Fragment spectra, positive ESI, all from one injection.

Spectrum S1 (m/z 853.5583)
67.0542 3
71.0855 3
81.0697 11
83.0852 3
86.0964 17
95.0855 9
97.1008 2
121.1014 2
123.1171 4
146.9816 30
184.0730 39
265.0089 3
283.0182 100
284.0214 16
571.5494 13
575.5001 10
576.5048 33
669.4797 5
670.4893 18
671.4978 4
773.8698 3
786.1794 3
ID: Best ion formula, uncertain: C43H83NO13P+. What was isolated is the M+1 isotope of that ion. RT 914 s. Energy setting: 27.5.

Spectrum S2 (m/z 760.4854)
57.0702 8 C4H9+
67.0543 11 C5H7+
69.0700 7 C5H9+
71.0854 11 C5H11+
81.0698 15 C6H9+
83.0853 10 C6H11+
85.1012 8 C6H13+
95.0854 20 C7H11+
97.1013 6 C7H13+
109.1009 12 C8H13+
120.9659 24
123.1164 10 C9H15+
164.0080 43 C2H8NNaO4P+
184.0730 100
185.0766 14
186.0776 11
239.2370 8 C16H31O+
263.2364 7 C18H31O+
311.2580 8 C19H35O3+
575.5015 83
597.4840 7
619.4680 55 C39H64NaO4+
ID: Ion formula C41H72NNaO8P+; adduct and structure open. Likely class: Glycerophospholipids. A better scan would help confirm this. The spectrum may be mixed. RT 914 s. Energy setting: 27.5.

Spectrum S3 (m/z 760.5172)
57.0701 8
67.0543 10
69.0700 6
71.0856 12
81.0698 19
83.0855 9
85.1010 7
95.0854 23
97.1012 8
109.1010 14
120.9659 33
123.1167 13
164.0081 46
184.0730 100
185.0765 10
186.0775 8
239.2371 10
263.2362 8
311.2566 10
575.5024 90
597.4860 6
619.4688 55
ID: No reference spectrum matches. No confident formula. By mass alone: 123.1167 C9H15+, 109.1010 C8H13+, 97.1012 C7H13+, 95.0854 C7H11+, 85.1010 C6H13+, 83.0855 C6H11+, 81.0698 C6H9+, 71.0856 C5H11+, 69.0700 C5H9+, 67.0543 C5H7+, 57.0701 C4H9+. The spectrum may be mixed. RT 915 s. Energy setting: 27.5.

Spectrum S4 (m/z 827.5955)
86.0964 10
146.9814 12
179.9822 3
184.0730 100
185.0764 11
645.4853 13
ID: Likely the lipid PC 38:4;O (C46H84NO9P, [M+H]+). What was isolated is the M+1 isotope of that ion. RT 916 s. Energy setting: 27.5.

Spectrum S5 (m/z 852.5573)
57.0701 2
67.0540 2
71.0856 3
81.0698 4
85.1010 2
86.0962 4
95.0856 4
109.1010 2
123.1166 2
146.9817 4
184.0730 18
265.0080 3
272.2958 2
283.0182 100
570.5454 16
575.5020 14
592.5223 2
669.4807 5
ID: Best ion formula, uncertain: C43H83NO13P+. A better scan would help confirm this. RT 916 s. Energy setting: 27.5.

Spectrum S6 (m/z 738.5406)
67.0543 14 C5H7+
69.0699 11 C5H9+
79.0542 9 C6H7+
81.0698 20 C6H9+
83.0854 11 C6H11+
91.0541 12 C7H7+
93.0699 11 C7H9+
95.0854 20 C7H11+
97.1011 10 C7H13+
105.0699 9 C8H9+
107.0854 9 C8H11+
109.1010 10 C8H13+
119.0854 14 C9H11+
121.1010 17 C9H13+
123.1167 7 C9H15+
133.1010 9 C10H13+
135.1165 12 C10H15+
184.0730 100
203.1793 14 C15H23+
237.2209 13 C16H29O+
311.2573 79 C19H35O3+
597.4865 58
ID: Best ion formula, uncertain: C42H77NO7P+. Another ion of the same compound would help confirm this. The spectrum may be mixed. RT 917 s. Energy setting: 27.5.

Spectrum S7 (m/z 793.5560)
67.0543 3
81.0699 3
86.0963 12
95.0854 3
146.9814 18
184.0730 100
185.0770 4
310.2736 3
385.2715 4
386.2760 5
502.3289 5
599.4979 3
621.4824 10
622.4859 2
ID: Best ion formula, uncertain: C45H79NO8P+. The spectrum may be mixed. RT 917 s. Energy setting: 27.5.

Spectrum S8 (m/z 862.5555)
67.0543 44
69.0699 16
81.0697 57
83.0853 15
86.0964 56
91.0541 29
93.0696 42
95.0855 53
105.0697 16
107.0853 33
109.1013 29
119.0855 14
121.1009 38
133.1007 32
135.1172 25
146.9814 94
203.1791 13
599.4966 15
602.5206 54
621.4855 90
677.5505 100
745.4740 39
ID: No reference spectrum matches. No confident formula. By mass alone: 135.1172 C10H15+, 133.1007 C10H13+, 121.1009 C9H13+, 119.0855 C9H11+, 109.1013 C8H13+, 107.0853 C8H11+, 105.0697 C8H9+, 95.0855 C7H11+, 93.0696 C7H9+, 91.0541 C7H7+, 86.0964 C5H12N+, 83.0853 C6H11+, 81.0697 C6H9+, 69.0699 C5H9+, 67.0543 C5H7+. Often a marker: 91.0541 (benzyl or tropylium); isomers are possible. RT 917 s. Energy setting: 27.5.

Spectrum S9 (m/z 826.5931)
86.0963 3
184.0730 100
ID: Likely the lipid PC 38:4;O (C46H84NO9P, [M+H]+). RT 918 s. Energy setting: 27.5.

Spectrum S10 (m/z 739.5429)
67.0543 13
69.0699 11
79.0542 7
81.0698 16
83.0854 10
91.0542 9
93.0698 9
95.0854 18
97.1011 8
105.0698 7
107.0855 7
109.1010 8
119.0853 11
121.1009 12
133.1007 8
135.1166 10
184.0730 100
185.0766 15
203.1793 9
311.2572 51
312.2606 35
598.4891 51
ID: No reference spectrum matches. No confident formula. By mass alone: 135.1166 C10H15+, 133.1007 C10H13+, 121.1009 C9H13+, 119.0853 C9H11+, 109.1010 C8H13+, 107.0855 C8H11+, 105.0698 C8H9+, 97.1011 C7H13+, 95.0854 C7H11+, 93.0698 C7H9+, 91.0542 C7H7+, 83.0854 C6H11+, 81.0698 C6H9+, 79.0542 C6H7+, 69.0699 C5H9+, 67.0543 C5H7+. The spectrum may be mixed. RT 918 s. Energy setting: 27.5.

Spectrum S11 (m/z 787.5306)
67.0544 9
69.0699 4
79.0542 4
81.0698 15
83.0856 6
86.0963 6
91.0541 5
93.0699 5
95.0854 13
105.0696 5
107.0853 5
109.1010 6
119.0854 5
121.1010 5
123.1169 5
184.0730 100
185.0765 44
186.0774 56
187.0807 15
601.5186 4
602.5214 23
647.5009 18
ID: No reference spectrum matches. No confident formula. By mass alone: 109.1010 C8H13+, 95.0854 C7H11+, 93.0699 C7H9+, 91.0541 C7H7+, 86.0963 C5H12N+, 83.0856 C6H11+, 81.0698 C6H9+, 67.0544 C5H7+. The spectrum may be mixed. RT 918 s. Energy setting: 27.5.

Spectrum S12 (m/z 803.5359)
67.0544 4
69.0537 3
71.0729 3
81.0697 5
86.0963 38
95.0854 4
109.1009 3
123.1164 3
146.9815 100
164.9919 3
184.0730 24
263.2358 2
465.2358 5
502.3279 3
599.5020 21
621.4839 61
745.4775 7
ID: Likely the lipid PC 36:5 (C44H78NO8P, [M+Na]+). What was isolated is the M+1 isotope of that ion. RT 918 s. Energy setting: 27.5.

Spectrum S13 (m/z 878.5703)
57.0702 7 C4H9+
67.0544 8 C5H7+
69.0700 6 C5H9+
71.0855 7 C5H11+
81.0698 18 C6H9+
83.0854 11 C6H11+
85.1012 5 C6H13+
86.0961 10
93.0697 5 C7H9+
95.0852 16 C7H11+
97.1010 7 C7H13+
107.0852 6 C8H11+
109.1011 7 C8H13+
121.1010 8 C9H13+
123.1163 3
146.9814 17
184.0736 10
239.2363 6 C16H31O+
265.2527 6 C18H33O+
601.5175 100 C39H69O4+
602.5267 5
695.5029 15 C43H70NO4P+•
ID: Ion C45H85NO13P+, likely [M+NH4]+ of C45H81O13P; structure open. RT 919 s. Energy setting: 27.5.

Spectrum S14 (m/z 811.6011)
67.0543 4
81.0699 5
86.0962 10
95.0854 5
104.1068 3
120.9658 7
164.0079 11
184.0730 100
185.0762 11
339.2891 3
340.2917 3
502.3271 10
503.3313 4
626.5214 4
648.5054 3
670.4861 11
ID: Lipid PC 38:4 (C46H84NO8P, [M+H]+); chains and positions are not fixed. What was isolated is the M+1 isotope of that ion. RT 920 s. Energy setting: 27.5.

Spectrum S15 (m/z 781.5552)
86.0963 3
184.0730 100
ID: Lipid PC 36:5 (C44H78NO8P, [M+H]+); chains and positions are not fixed. What was isolated is the M+1 isotope of that ion. RT 920 s. Energy setting: 27.5.

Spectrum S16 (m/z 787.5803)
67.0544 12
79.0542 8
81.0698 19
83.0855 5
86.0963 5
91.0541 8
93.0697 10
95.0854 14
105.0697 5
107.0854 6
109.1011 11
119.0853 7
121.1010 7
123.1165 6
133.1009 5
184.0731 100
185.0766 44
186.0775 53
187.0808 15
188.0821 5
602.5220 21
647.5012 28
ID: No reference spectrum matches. No confident formula. By mass alone: 133.1009 C10H13+, 123.1165 C9H15+, 121.1010 C9H13+, 119.0853 C9H11+, 109.1011 C8H13+, 107.0854 C8H11+, 105.0697 C8H9+, 95.0854 C7H11+, 93.0697 C7H9+, 91.0541 C7H7+, 86.0963 C5H12N+, 83.0855 C6H11+, 81.0698 C6H9+, 79.0542 C6H7+, 67.0544 C5H7+. RT 921 s. Energy setting: 27.5.

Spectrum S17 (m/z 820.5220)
71.0731 3
86.0963 43 C5H12N+
162.9554 100 C2H5KO4P+
184.0730 7
599.5035 5 C39H67O4+
761.4498 11 C41H71KO8P+ loss of C3H9N
820.5215 2 C44H80KNO8P+ (precursor)
ID: Likely the lipid PC 36:4 (C44H80NO8P, [M+K]+). Another ion of the same compound would help confirm this. RT 922 s. Energy setting: 27.5.

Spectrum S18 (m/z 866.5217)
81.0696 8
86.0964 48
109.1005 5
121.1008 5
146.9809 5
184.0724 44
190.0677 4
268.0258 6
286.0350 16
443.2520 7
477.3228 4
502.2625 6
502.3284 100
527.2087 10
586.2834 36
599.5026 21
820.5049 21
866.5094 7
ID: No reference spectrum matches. No confident formula. By mass alone: 121.1008 C9H13+, 86.0964 C5H12N+, 81.0696 C6H9+. RT 923 s. Energy setting: 27.5.

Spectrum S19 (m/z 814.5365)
86.0963 5 C5H12N+
184.0730 100
ID: Best ion formula, uncertain: C45H78NNaO8P+. Likely class: Glycerophospholipids. Another ion of the same compound would help confirm this. The spectrum may be mixed. RT 923 s. Energy setting: 27.5.

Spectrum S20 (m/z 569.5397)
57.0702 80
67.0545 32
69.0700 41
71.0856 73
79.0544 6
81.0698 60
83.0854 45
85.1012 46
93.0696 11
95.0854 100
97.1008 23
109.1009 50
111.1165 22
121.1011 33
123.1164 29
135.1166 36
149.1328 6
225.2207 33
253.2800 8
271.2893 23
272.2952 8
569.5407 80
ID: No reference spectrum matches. No confident formula. By mass alone: 149.1328 C11H17+, 135.1166 C10H15+, 123.1164 C9H15+, 121.1011 C9H13+, 111.1165 C8H15+, 109.1009 C8H13+, 97.1008 C7H13+, 95.0854 C7H11+, 93.0696 C7H9+, 85.1012 C6H13+, 83.0854 C6H11+, 81.0698 C6H9+, 79.0544 C6H7+, 71.0856 C5H11+, 69.0700 C5H9+, 67.0545 C5H7+, 57.0702 C4H9+. RT 923 s. Energy setting: 27.5.

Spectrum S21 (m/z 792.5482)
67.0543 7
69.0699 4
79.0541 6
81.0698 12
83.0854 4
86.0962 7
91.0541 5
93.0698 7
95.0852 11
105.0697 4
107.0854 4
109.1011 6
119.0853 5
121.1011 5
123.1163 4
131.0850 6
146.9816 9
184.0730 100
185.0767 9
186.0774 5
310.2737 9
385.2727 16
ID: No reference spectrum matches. No confident formula. By mass alone: 131.0850 C10H11+, 119.0853 C9H11+, 109.1011 C8H13+, 95.0852 C7H11+, 93.0698 C7H9+, 91.0541 C7H7+, 86.0962 C5H12N+, 81.0698 C6H9+, 79.0541 C6H7+, 67.0543 C5H7+. RT 924 s. Energy setting: 27.5.

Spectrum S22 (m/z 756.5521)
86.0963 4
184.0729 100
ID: Ion C42H79NO8P+, likely [M+H]+ of C42H78NO8P; structure open. Likely class: Glycerophospholipids. RT 925 s. Energy setting: 27.5.

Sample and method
Mass spectrometer: Thermo Q Exactive Orbitrap
Run details: run type: pooled QC; method: positive mode; genotype: CHCHD10 S55L Het; treatment: High Fat Diet; sample source: Heart; chromatography: Reversed phase; Imtakt Cadenza CD-C18 (150 x 2.1mm, 3um)
Dataset: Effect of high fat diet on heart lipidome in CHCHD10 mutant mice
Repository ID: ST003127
